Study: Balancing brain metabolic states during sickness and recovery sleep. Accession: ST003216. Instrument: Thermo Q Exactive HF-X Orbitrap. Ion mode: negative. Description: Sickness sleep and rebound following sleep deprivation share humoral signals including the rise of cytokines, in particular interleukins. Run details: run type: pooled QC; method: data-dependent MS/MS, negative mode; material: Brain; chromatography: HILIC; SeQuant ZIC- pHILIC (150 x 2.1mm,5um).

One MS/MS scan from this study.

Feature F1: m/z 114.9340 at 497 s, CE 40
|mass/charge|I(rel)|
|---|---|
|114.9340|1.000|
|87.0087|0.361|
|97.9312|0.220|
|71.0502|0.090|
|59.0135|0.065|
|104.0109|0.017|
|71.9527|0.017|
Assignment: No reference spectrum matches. No confident formula. The spectrum may be mixed.
